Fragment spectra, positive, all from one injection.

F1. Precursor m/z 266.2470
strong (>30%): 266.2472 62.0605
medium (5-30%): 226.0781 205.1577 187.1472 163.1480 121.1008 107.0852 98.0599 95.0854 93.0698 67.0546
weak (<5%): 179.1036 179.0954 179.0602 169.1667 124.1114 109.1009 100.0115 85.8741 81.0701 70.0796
Tentatively the lipid NAE 15:1 (C17H33NO2, [M+H-H2O]+). RT 790 s.
Peak formulas, by exact mass: 62.0605 = C2H8NO+ | 67.0546 = C5H7+ loss of C12H25NO | 81.0701 = C6H9+ loss of C11H23NO | 93.0698 = C7H9+ loss of C10H23NO | 95.0854 = C7H11+ loss of C10H21NO | 98.0599 = C5H8NO+ loss of C12H24 | 107.0852 = C8H11+ loss of C9H21NO | 109.1009 = C8H13+ loss of C9H19NO | 121.1008 = C9H13+ loss of C8H19NO | 124.1114 = C8H14N+ loss of C9H18O | 163.1480 = C12H19+ loss of C5H13NO | 266.2472 = C17H32NO+ (precursor)

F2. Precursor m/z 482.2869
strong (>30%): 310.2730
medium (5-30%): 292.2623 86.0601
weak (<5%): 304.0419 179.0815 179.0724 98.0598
Ion formula probably C22H45NO8P+. Class: Glycerophospholipids. RT 792 s.
Peak formulas, by exact mass: 86.0601 = C4H8NO+ | 98.0598 = C5H8NO+ | 292.2623 = C19H34NO+ loss of C3H11O7P | 310.2730 = C19H36NO2+ loss of C3H9O6P

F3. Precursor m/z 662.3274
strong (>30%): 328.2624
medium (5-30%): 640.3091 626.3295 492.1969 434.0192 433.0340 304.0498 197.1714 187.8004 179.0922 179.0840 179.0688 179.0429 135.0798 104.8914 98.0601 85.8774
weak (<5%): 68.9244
Low-mass fragments fit 135.0798 C9H11O+, 98.0601 C5H8NO+. No confident formula. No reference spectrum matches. RT 795 s.

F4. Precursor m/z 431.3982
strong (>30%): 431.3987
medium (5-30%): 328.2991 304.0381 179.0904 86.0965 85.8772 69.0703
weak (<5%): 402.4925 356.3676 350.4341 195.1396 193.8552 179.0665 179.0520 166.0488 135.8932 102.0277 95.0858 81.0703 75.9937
Ion formula probably C28H51N2O+. A better scan would help confirm this. RT 797 s.

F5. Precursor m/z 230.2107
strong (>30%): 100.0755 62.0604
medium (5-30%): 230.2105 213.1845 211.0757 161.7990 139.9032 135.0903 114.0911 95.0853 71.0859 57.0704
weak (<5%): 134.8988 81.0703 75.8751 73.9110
Tentatively N-(2-hydroxyethyl)undecanamide, CCCCCCCCCCC(=O)NCCO or a related isomer (C13H27NO2, [M+H]+). Class: Organonitrogen compounds. RT 799 s.
Chance of each structure for C13H27NO2 [M+H]+: N-(2-hydroxyethyl)undecanamide, CCCCCCCCCCC(=O)NCCO (63%) | 2-aminoethyl undecanoate, CCCCCCCCCCC(=O)OCCN (6%) | not listed (31%)
Peak formulas, by exact mass: 57.0704 = C4H9+ loss of C9H19NO2 | 62.0604 = C2H8NO+ loss of C11H20O | 71.0859 = C5H11+ loss of C8H17NO2 | 81.0703 = C6H9+ loss of C7H19NO2 | 95.0853 = C7H11+ loss of C6H17NO2 | 100.0755 = C5H10NO+ loss of C8H18O | 114.0911 = C6H12NO+ loss of C7H16O | 213.1845 = C13H25O2+ loss of NH3 | 230.2105 = C13H28NO2+ (precursor)

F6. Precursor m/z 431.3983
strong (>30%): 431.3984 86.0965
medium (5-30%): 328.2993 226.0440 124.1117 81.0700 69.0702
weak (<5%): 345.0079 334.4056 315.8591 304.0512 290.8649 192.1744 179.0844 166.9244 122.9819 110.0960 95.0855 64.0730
Ion formula probably C28H51N2O+. RT 800 s.
Peak formulas, by exact mass: 69.0702 = C5H9+ | 81.0700 = C6H9+ | 86.0965 = C5H12N+ | 95.0855 = C7H11+ | 110.0960 = C7H12N+ | 124.1117 = C8H14N+ | 192.1744 = C13H22N+ | 328.2993 = C23H38N+ loss of C5H13NO | 431.3984 = C28H51N2O+ (precursor)

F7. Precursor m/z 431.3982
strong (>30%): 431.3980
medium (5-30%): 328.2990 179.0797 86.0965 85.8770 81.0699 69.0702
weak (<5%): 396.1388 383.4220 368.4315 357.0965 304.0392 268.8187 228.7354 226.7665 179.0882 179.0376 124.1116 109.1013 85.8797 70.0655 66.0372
Ion formula probably C28H51N2O+. A better scan would help confirm this. RT 803 s.
Peak formulas, by exact mass: 69.0702 = C5H9+ | 70.0655 = C4H8N+ | 81.0699 = C6H9+ | 86.0965 = C5H12N+ | 109.1013 = C8H13+ | 124.1116 = C8H14N+ | 328.2990 = C23H38N+ loss of C5H13NO | 431.3980 = C28H51N2O+ (precursor)

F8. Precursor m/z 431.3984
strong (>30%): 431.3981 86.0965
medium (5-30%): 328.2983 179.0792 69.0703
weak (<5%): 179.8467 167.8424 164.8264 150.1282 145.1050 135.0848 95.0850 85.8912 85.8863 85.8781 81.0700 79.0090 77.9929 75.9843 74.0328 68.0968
Ion formula probably C28H51N2O+. RT 806 s.
Peak formulas, by exact mass: 69.0703 = C5H9+ | 81.0700 = C6H9+ | 86.0965 = C5H12N+ | 95.0850 = C7H11+ | 150.1282 = C10H16N+ | 328.2983 = C23H38N+ loss of C5H13NO | 431.3981 = C28H51N2O+ (precursor)

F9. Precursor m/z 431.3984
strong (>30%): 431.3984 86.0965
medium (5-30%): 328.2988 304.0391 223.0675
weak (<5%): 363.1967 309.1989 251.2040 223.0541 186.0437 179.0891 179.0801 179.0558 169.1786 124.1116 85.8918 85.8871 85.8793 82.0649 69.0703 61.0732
Ion formula probably C28H51N2O+. RT 809 s.

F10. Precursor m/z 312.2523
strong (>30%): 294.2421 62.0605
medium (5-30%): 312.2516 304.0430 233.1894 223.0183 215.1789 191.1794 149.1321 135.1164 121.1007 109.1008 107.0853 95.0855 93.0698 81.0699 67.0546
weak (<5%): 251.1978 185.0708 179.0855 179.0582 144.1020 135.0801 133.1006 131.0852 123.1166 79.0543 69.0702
Tentatively the lipid NAE 16:2;O (C18H33NO3, [M+H]+). RT 810 s.
Peak formulas, by exact mass: 62.0605 = C2H8NO+ | 67.0546 = C5H7+ | 69.0702 = C5H9+ | 81.0699 = C6H9+ | 93.0698 = C7H9+ | 95.0855 = C7H11+ | 107.0853 = C8H11+ | 109.1008 = C8H13+ | 121.1007 = C9H13+ loss of C9H21NO3 | 123.1166 = C9H15+ loss of C9H19NO3 | 133.1006 = C10H13+ loss of C8H21NO3 | 135.1164 = C10H15+ loss of C8H19NO3 | 149.1321 = C11H17+ loss of C7H17NO3 | 191.1794 = C14H23+ loss of C4H11NO3 | 215.1789 = C16H23+ loss of C2H11NO3 | 233.1894 = C16H25O+ loss of C2H9NO2 | 294.2421 = C18H32NO2+ loss of H2O | 312.2516 = C18H34NO3+ (precursor)

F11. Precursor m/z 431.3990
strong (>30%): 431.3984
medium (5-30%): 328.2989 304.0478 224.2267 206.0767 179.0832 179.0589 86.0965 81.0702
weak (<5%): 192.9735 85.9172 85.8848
Ion formula probably C28H51N2O+. RT 812 s.

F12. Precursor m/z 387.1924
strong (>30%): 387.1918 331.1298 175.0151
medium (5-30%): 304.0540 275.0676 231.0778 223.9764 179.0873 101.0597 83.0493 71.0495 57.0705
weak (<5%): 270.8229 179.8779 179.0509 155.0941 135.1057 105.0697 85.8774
Losses from the precursor: C4H8 to 331.1298. Low-mass fragments fit 101.0597 C5H9O2+, 83.0493 C5H7O+, 71.0495 C4H7O+. Candidate ion formulas, none certain: C24H28NaO3+ 0.13. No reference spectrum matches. RT 813 s.

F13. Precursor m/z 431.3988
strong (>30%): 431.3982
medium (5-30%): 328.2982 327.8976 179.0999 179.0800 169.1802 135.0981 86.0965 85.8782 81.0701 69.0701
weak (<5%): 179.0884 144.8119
Ion formula probably C28H51N2O+. RT 814 s.
Peak formulas, by exact mass: 69.0701 = C5H9+ | 81.0701 = C6H9+ | 86.0965 = C5H12N+ | 328.2982 = C23H38N+ loss of C5H13NO | 431.3982 = C28H51N2O+ (precursor)

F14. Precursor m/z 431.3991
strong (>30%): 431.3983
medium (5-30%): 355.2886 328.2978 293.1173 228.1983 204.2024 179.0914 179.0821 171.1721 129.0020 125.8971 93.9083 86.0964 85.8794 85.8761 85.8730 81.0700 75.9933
Ion formula probably C28H51N2O+. A better scan would help confirm this. RT 819 s.

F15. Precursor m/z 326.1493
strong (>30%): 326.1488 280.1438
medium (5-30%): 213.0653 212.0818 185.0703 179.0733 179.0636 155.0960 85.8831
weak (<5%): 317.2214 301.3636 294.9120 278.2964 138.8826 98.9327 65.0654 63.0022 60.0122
Losses from the precursor: CH2O2 to 280.1438. Candidate ion formulas, none certain: C18H20N3O3+ 0.78. Top candidate: [M+H]+ of C18H19N3O3. Under C18H20N3O3+: assigned ions: 280.1438 C17H18N3O+, 213.0653 C12H9N2O2+, 212.0818 C12H10N3O+, 185.0703 C11H9N2O+. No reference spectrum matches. RT 823 s.

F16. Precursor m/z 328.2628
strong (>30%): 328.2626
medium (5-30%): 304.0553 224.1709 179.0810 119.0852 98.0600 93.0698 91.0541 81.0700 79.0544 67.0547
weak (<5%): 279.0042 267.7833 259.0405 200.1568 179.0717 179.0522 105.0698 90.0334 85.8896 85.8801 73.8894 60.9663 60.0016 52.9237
The ion is C22H34NO+. RT 824 s.

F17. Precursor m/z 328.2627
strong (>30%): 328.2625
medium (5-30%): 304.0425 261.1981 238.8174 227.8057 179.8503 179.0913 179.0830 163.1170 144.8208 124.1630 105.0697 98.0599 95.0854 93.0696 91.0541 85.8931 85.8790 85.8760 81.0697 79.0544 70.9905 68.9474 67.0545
Ion formula probably C22H34NO+. RT 826 s.

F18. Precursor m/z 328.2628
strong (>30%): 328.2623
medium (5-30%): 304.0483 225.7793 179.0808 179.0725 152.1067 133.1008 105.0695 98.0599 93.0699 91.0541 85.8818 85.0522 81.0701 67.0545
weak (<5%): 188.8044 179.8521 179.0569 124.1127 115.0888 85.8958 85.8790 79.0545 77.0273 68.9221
Ion formula probably C22H34NO+. RT 828 s.
Peak formulas, by exact mass: 67.0545 = C5H7+ | 79.0545 = C6H7+ | 81.0701 = C6H9+ | 91.0541 = C7H7+ | 93.0699 = C7H9+ | 98.0599 = C5H8NO+ | 105.0695 = C8H9+ | 124.1127 = C8H14N+ | 133.1008 = C10H13+ loss of C12H21NO | 152.1067 = C9H14NO+ loss of C13H20 | 328.2623 = C22H34NO+ (precursor)

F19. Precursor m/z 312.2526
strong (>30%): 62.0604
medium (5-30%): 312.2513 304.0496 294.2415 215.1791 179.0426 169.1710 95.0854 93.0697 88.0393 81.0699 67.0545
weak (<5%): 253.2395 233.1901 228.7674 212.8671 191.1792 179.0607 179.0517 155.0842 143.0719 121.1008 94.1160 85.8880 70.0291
Tentatively the lipid NAE 16:2;O (C18H33NO3, [M+H]+). RT 830 s.
Peak formulas, by exact mass: 62.0604 = C2H8NO+ | 67.0545 = C5H7+ | 70.0291 = C3H4NO+ | 81.0699 = C6H9+ | 88.0393 = C3H6NO2+ | 93.0697 = C7H9+ | 95.0854 = C7H11+ | 121.1008 = C9H13+ loss of C9H21NO3 | 191.1792 = C14H23+ loss of C4H11NO3 | 215.1791 = C16H23+ loss of C2H11NO3 | 233.1901 = C16H25O+ loss of C2H9NO2 | 294.2415 = C18H32NO2+ loss of H2O | 312.2513 = C18H34NO3+ (precursor)

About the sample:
This injection: method: positive ionization, MS/MS, C18 HPLC-HRMS; run type: pooled QC
Data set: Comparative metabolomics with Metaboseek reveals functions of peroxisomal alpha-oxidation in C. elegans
Tags: metabolomics, C. elegans, alpha-oxidation, beta-oxidation, peroxisome, comparative
